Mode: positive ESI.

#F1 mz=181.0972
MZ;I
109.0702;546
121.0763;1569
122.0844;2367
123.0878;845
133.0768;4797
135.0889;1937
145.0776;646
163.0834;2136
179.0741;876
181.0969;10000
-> Composition C9H13N2O2+; not identified further. A better scan would help confirm this. It comes off at 1.1 min.
Peaks: 121.0763 = C7H9N2+ loss of C2H4O2; 122.0844 = C7H10N2+•; 133.0768 = C8H9N2+ loss of CH4O2; 181.0969 = precursor

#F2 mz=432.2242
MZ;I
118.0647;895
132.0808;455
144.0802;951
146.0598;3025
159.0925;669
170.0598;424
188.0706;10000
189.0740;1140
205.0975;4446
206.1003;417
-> Tentatively CC(C)CC(NC(=O)C(N)CC(N)=O)C(=O)NC(Cc1c[nH]c2ccccc12)C(=O)O or a related isomer (C21H29N5O5, [M+H]+). Class: Polypeptides. It comes off at 0.9 min.
Peaks: 118.0647 = C8H8N+; 132.0808 = C9H10N+; 144.0802 = C10H10N+; 146.0598 = C9H8NO+; 170.0598 = C11H8NO+; 188.0706 = C11H10NO2+; 205.0975 = C11H13N2O2+
Chance of each structure for C21H29N5O5 [M+H]+: CC(C)CC(NC(=O)C(N)CC(N)=O)C(=O)NC(Cc1c[nH]c2ccccc12)C(=O)O (0.23); CCC(C)C(NC(=O)C(N)CC(N)=O)C(=O)NC(Cc1c[nH]c2ccccc12)C(=O)O (0.07); none of these (0.70)

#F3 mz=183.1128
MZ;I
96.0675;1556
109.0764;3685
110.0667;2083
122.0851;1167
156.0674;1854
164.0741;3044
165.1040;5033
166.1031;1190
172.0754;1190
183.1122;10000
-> Best ion formula, uncertain: C9H15N2O2+. It comes off at 1.0 min.

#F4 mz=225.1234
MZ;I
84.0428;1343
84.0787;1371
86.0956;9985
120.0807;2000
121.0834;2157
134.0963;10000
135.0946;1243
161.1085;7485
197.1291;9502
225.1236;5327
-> Composition C11H17N2O3+; not identified further. A better scan would help confirm this. It comes off at 1.2 min.
Peaks: 86.0956 = C5H12N+ loss of C6H5NO3; 120.0807 = C8H10N+ loss of C3H7NO3; 134.0963 = C9H12N+ loss of C2H5NO3; 197.1291 = C10H17N2O2+ loss of CO; 225.1236 = precursor

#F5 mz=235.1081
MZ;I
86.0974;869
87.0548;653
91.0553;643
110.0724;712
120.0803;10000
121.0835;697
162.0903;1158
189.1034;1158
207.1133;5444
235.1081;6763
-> Tentatively CYCLO(-PHE-SER), O=C1NC(Cc2ccccc2)C(=O)NC1CO or a related isomer (C12H14N2O3, [M+H]+). Class: Carboxylic acids and derivatives. It comes off at 1.0 min.
Peaks: 87.0548 = C3H7N2O+ loss of C9H8O2; 120.0803 = C8H10N+ loss of C4H5NO3; 162.0903 = C10H12NO+ loss of C2H3NO2; 207.1133 = C11H15N2O2+ loss of CO; 235.1081 = precursor
Chance of each structure: CYCLO(-PHE-SER), O=C1NC(Cc2ccccc2)C(=O)NC1CO as [M+H]+ (0.59); Ser-phe, NC(CO)C(=O)NC(Cc1ccccc1)C(=O)O as [M+H-H2O]+ (0.06); none of these (0.35)

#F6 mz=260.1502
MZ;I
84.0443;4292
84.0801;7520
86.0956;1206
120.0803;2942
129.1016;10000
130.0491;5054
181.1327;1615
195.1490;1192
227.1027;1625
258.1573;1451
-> Best ion formula, uncertain: C12H22NO5+. The call may need more than this one scan. It comes off at 0.7 min.
Peaks: 84.0443 = C4H6NO+ loss of C8H16O4; 84.0801 = C5H10N+ loss of C7H12O5; 86.0956 = C5H12N+ loss of C7H10O5; 120.0803 = C8H10N+ loss of C4H12O5; 130.0491 = C5H8NO3+ loss of C7H14O2

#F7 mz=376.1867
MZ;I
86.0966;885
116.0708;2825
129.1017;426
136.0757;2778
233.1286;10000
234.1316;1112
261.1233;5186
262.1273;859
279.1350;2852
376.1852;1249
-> Tentatively Pro-Tyr-Pro, O=C(NC(Cc1ccc(O)cc1)C(=O)N1CCCC1C(=O)O)C1CCCN1 or a related isomer (C19H25N3O5, [M+H]+). It comes off at 0.9 min.
Peaks: 86.0966 = C5H12N+; 116.0708 = C5H10NO2+; 129.1017 = C6H13N2O+; 136.0757 = C8H10NO+; 233.1286 = C13H17N2O2+ loss of C6H9NO3; 261.1233 = C14H17N2O3+ loss of C5H9NO2; 279.1350 = C14H19N2O4+ loss of C5H7NO; 376.1852 = precursor
Chance of each structure for C19H25N3O5 [M+H]+: Pro-Tyr-Pro, O=C(NC(Cc1ccc(O)cc1)C(=O)N1CCCC1C(=O)O)C1CCCN1 (0.17); none of these (0.83)

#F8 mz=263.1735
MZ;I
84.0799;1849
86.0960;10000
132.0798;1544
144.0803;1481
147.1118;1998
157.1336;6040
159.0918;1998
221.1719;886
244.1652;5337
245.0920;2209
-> Small ions: 159.0918 C10H11N2+, 157.1336 C8H17N2O+, 147.1118 C6H15N2O2+, 144.0803 C10H10N+, 86.0960 C5H12N+, 84.0799 C5H10N+. It comes off at 0.9 min.

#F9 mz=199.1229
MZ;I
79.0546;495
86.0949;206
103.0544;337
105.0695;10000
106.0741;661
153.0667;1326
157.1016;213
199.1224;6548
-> [M]+ of C13H15N2; best candidate, uncertain: 1-[(3-methylphenyl)methyl]pyridin-1-ium-2-amine, Cc1cccc(C[n+]2ccccc2N)c1. Class: Benzene and substituted derivatives. It comes off at 1.2 min.
Peaks: 79.0546 = C6H7+ loss of C7H8N2; 105.0695 = C8H9+ loss of C5H6N2; 199.1224 = precursor
Chance of each structure: 1-[(3-methylphenyl)methyl]pyridin-1-ium-2-amine, Cc1cccc(C[n+]2ccccc2N)c1 as [M]+ (0.65); 1-[(3-methylphenyl)methyl]pyridin-4-imine, Cc1cccc(Cn2ccc(=N)cc2)c1 as [M]+ (0.10); none of these (0.25)

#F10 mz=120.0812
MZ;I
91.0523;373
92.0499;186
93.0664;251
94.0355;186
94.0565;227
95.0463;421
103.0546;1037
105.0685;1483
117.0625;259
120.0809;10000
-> Composition C8H10N+; not identified further. A better scan would help confirm this. It comes off at 1.2 min.

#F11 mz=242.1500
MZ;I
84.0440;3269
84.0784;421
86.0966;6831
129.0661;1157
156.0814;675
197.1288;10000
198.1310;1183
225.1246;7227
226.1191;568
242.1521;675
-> Tentatively CC(C)CC1NC(=O)C(CCC(N)=O)NC1=O or a related isomer (C11H19N3O3, [M+H]+). Class: Carboxylic acids and derivatives. It comes off at 1.0 min.
Peaks: 84.0440 = C4H6NO+ loss of C7H14N2O2; 86.0966 = C5H12N+ loss of C6H8N2O3; 129.0661 = C5H9N2O2+ loss of C6H11NO; 197.1288 = C10H17N2O2+ loss of CH3NO; 226.1191 = C10H16N3O3+ loss of CH4; 242.1521 = precursor
Chance of each structure for C11H19N3O3 [M+H]+: CC(C)CC1NC(=O)C(CCC(N)=O)NC1=O (0.61); 3-(5-butan-2-yl-3,6-dioxopiperazin-2-yl)propanamide, CCC(C)C1NC(=O)C(CCC(N)=O)NC1=O (in silico) (0.03); none of these (0.36)

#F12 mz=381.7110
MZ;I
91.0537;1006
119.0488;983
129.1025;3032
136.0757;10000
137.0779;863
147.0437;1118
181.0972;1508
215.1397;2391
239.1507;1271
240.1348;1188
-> Small ions: 136.0757 C8H10NO+, 129.1025 C6H13N2O+, 91.0537 C7H7+. It comes off at 0.6 min.

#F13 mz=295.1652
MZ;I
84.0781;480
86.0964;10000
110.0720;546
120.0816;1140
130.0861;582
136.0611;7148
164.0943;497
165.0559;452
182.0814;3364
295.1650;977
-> Likely H-Leu-Tyr-OH, CC(C)CC(N)C(=O)NC(Cc1ccc(O)cc1)C(=O)O or a close isomer (C15H22N2O4, [M+H]+). Class: Carboxylic acids and derivatives. It comes off at 1.0 min.
Peaks: 86.0964 = C5H12N+; 130.0861 = C6H12NO2+ loss of C9H11NO2; 136.0611 = C4H10NO4+ loss of C11H13N; 182.0814 = C9H12NO3+ loss of C6H11NO
Chance of each structure for C15H22N2O4 [M+H]+: H-Leu-Tyr-OH, CC(C)CC(N)C(=O)NC(Cc1ccc(O)cc1)C(=O)O (0.25); Ile-Tyr, CCC(C)C(N)C(=O)NC(Cc1ccc(O)cc1)C(=O)O (0.13); none of these (0.62)

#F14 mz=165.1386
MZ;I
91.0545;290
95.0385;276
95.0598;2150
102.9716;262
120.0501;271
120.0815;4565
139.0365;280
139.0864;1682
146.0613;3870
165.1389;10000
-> Ion C10H17N2+, likely [M+H]+ of C10H16N2; structure open. A better scan would help confirm this. It comes off at 0.6 min.
Peaks: 91.0545 = C7H7+ loss of C3H10N2; 95.0598 = C5H7N2+ loss of C5H10; 120.0815 = C8H10N+ loss of C2H7N; 165.1389 = precursor

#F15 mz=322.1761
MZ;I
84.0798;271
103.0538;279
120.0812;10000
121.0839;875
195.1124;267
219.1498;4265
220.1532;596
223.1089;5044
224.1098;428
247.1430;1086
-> Likely Val-Phe-Gly, CC(C)C(N)C(=O)NC(Cc1ccccc1)C(=O)NCC(=O)O or a close isomer (C16H23N3O4, [M+H]+). Class: Polypeptides. It comes off at 1.1 min.
Peaks: 120.0812 = C8H10N+; 219.1498 = C13H19N2O+ loss of C3H5NO3; 247.1430 = C14H19N2O2+ loss of C2H5NO2
Chance of each structure for C16H23N3O4 [M+H]+: Val-Phe-Gly, CC(C)C(N)C(=O)NC(Cc1ccccc1)C(=O)NCC(=O)O (0.79); none of these (0.21)

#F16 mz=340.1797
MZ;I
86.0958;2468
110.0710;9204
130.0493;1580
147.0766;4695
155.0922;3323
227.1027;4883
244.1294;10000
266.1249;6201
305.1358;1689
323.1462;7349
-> Small ions: 155.0922 C6H11N4O+, 130.0493 C5H8NO3+, 110.0710 C5H8N3+, 86.0958 C5H12N+. It comes off at 0.7 min.

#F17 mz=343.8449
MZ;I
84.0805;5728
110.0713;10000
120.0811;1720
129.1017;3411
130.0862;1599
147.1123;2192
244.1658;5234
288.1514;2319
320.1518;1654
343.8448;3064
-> Small ions: 130.0862 C6H12NO2+, 120.0811 C8H10N+, 84.0805 C5H10N+. It comes off at 0.6 min.

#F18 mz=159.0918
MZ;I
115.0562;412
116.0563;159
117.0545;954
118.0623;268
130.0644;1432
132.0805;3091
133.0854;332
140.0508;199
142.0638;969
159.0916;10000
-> Ion C10H11N2+, likely [M+H]+ of C10H10N2; structure open. A better scan would help confirm this. It comes off at 0.8 min.
Peaks: 130.0644 = C9H8N+ loss of CH3N; 132.0805 = C9H10N+ loss of HCN; 159.0916 = precursor
Chance of each structure for C10H10N2 [M+H]+: 1,2,3,4-tetrahydropyrrolo[2,3-b]indole, c1ccc2c3c([nH]c2c1)NCC3 (0.26); 4-(1H-pyridin-4-ylidene)-1H-pyridine, C1=CC(=C2C=CNC=C2)C=CN1 (0.06); 3-(aziridin-2-yl)-1H-indole, c1ccc2c(C3CN3)c[nH]c2c1 (0.04); 1,2,3,4-tetrahydropyrrolo[3,4-b]indole, c1ccc2c3c([nH]c2c1)CNC3 (0.04); 2-(1H-indol-3-yl)ethanimine, N=CCc1c[nH]c2ccccc12 (0.03); none of these (0.57)

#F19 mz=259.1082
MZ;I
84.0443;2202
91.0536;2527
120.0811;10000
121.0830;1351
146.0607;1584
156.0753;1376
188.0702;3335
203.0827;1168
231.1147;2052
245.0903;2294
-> Ion C14H15N2O3+, likely [M+H]+ of C14H14N2O3; structure open. A better scan would help confirm this. It comes off at 1.2 min.
Peaks: 84.0443 = C4H6NO+ loss of C10H9NO2; 91.0536 = C7H7+ loss of C7H8N2O3; 120.0811 = C8H10N+ loss of C6H5NO3; 146.0607 = C9H8NO+ loss of C5H7NO2; 188.0702 = C11H10NO2+ loss of C3H5NO

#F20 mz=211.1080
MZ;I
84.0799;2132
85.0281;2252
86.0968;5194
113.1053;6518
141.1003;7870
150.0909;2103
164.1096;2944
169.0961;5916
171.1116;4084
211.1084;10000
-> Ion C10H15N2O3+, likely [M+H]+ of C10H14N2O3; structure open. It comes off at 0.9 min.

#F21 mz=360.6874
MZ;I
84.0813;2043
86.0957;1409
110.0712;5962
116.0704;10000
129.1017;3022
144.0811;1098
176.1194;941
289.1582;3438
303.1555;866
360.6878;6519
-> Small ions: 144.0811 C10H10N+, 116.0704 C5H10NO2+, 110.0712 C5H8N3+, 86.0957 C5H12N+, 84.0813 C5H10N+. It comes off at 1.1 min.

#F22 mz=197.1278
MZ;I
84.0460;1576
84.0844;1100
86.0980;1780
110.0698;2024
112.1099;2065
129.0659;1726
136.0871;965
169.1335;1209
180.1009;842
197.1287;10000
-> Best ion formula, uncertain: C10H17N2O2+. A better scan would help confirm this. It comes off at 1.1 min.

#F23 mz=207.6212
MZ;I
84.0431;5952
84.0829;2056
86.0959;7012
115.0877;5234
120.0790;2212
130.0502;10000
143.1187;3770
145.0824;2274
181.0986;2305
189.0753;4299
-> Unassigned. It comes off at 1.0 min.

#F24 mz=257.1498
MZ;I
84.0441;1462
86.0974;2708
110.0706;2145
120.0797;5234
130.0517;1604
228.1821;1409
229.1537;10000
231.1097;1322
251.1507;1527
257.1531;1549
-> Ion C12H21N2O4+, likely [M+H]+ of C12H20N2O4; structure open. It comes off at 1.1 min.
Peaks: 84.0441 = C4H6NO+ loss of C8H15NO3; 120.0797 = C8H10N+ loss of C4H11NO4; 130.0517 = C8H6N2+•; 229.1537 = C11H21N2O3+ loss of CO
Chance of each structure for C12H20N2O4 [M+H]+: CC(C)CC1NC(=O)C(C)NC(=O)C(C)OC1=O (in silico) (0.04); CCC(C)C1NC(=O)C(C)OC(=O)C(C)NC1=O (in silico) (0.03); CC(C)CC1NC(=O)C(C)OC(=O)C(C)NC1=O (in silico) (0.03); none of these (0.90)

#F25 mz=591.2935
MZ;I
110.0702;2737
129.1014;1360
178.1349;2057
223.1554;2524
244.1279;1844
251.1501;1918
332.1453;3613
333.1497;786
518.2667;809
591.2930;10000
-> No annotation. It comes off at 1.0 min.

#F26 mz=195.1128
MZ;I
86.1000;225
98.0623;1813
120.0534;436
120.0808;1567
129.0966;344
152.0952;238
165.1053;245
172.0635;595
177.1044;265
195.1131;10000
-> Best ion formula, uncertain: C10H15N2O2+. It comes off at 0.9 min.

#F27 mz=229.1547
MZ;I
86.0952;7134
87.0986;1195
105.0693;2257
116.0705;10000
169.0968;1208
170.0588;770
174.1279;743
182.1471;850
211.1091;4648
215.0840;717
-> Ion C11H21N2O3+, likely [M+H]+ of C11H20N2O3; structure open. Class: Carboxylic acids and derivatives. A better scan would help confirm this. It comes off at 1.0 min.
Peaks: 105.0693 = C8H9+ loss of C3H12N2O3; 116.0705 = C5H10NO2+ loss of C6H11NO; 169.0968 = C8H13N2O2+ loss of C3H8O
Chance of each structure for C11H20N2O3 [M+H]+: Leucylproline, CC(C)CC(N)C(=O)N1CCCC1C(=O)O (0.13); H-Ile-Pro-OH, CCC(C)C(N)C(=O)N1CCCC1C(=O)O (0.06); none of these (0.81)

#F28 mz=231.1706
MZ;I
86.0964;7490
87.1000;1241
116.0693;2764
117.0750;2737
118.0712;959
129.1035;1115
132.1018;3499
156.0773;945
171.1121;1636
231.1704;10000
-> Ion C11H23N2O3+, likely [M+H]+ of C11H22N2O3; structure open. Class: Carboxylic acids and derivatives. It comes off at 1.0 min.
Peaks: 86.0964 = C5H12N+ loss of C6H11NO3; 132.1018 = C6H14NO2+ loss of C5H9NO; 171.1121 = C8H15N2O2+ loss of C3H8O; 231.1704 = precursor
Chance of each structure for C11H22N2O3 [M+H]+: Valylleucine, CC(C)CC(NC(=O)C(N)C(C)C)C(=O)O (0.04); 2-(5-aminopentanoylamino)-4-methylpentanoic acid, CC(C)CC(NC(=O)CCCCN)C(=O)O (0.04); Leucylvaline, CC(C)CC(N)C(=O)NC(C(=O)O)C(C)C (0.03); none of these (0.89)

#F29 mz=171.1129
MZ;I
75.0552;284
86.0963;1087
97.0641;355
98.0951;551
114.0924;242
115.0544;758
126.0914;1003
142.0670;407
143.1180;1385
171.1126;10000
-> Ion C8H15N2O2+, likely [M+H]+ of C8H14N2O2; structure open. Class: Carboxylic acids and derivatives. A better scan would help confirm this. It comes off at 0.9 min.
Peaks: 75.0552 = C2H7N2O+ loss of C6H8O; 86.0963 = C5H12N+ loss of C3H3NO2; 97.0641 = C6H9O+ loss of C2H6N2O; 126.0914 = C7H12NO+ loss of CH3NO; 143.1180 = C7H15N2O+ loss of CO; 171.1126 = precursor
Chance of each structure for C8H14N2O2 [M+H]+: 3,3-diethylpiperazine-2,5-dione, CCC1(CC)NC(=O)CNC1=O (0.17); 3-(2-methylpropyl)piperazine-2,5-dione, CC(C)CC1NC(=O)CNC1=O (0.09); CCC(C)C1NC(=O)CNC1=O (0.05); 3,3-diethylpiperazine-2,6-dione, CCC1(CC)NCC(=O)NC1=O (0.03); none of these (0.66)

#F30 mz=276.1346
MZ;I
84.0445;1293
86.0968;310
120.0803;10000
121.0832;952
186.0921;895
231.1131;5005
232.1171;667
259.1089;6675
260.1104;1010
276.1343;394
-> Best ion formula, uncertain: C14H18N3O3+. This ion alone may not settle the call. It comes off at 1.2 min.
Peaks: 84.0445 = C4H6NO+ loss of C10H12N2O2; 120.0803 = C8H10N+ loss of C6H8N2O3; 186.0921 = C12H12NO+ loss of C2H6N2O2; 231.1131 = C13H15N2O2+ loss of CH3NO; 276.1343 = precursor

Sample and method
MS platform: maXis 4G
Study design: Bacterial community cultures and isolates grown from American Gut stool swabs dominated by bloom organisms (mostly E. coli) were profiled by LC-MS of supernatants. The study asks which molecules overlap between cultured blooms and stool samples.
Run type: blank
Study: AMG Bloom Attack
